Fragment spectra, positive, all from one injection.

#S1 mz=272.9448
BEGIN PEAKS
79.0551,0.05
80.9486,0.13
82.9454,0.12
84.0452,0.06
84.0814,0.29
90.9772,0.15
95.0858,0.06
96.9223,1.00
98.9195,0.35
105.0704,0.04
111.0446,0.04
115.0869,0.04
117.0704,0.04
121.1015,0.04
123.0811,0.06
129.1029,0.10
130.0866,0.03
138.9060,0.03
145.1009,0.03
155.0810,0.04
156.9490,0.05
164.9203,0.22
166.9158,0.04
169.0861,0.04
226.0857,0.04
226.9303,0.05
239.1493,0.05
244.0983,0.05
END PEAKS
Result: No confident formula. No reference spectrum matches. tR 0.6 min.

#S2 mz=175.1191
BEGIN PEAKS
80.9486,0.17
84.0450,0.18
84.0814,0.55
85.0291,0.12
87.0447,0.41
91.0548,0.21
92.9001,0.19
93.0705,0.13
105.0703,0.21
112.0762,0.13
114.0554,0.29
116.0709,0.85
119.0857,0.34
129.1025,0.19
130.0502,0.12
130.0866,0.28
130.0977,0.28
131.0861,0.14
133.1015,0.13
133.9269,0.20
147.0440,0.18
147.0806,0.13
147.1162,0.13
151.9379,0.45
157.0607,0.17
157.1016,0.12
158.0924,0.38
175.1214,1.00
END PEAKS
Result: Neutral losses: NH3 to 158.0924, CH3NO to 130.0977. Small ions: 158.0924 C6H12N3O2+, 130.0977 C5H12N3O+, 130.0866 C6H12NO2+, 129.1025 C6H13N2O+, 116.0709 C5H10NO2+, 114.0554 C5H8NO2+, 84.0450 C4H6NO+. No confident formula. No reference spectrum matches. tR 0.6 min.

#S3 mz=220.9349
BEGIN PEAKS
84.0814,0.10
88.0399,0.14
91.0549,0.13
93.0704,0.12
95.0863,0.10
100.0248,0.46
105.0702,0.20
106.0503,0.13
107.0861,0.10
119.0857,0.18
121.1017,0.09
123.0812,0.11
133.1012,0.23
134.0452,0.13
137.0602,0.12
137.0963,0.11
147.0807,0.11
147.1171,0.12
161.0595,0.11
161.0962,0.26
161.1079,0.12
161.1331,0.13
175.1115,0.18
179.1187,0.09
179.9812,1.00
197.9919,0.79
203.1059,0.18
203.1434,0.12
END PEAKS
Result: Reads as inorganic or metal-containing ion. This scan alone may not settle the call. tR 0.6 min.

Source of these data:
Source given for the study: environmental samples
Acquired on: Q Exactive
Method: positive mode
Extract: PPL solid-phase extraction
Setting: sea foam
Material: seawater dissolved organic matter
Title: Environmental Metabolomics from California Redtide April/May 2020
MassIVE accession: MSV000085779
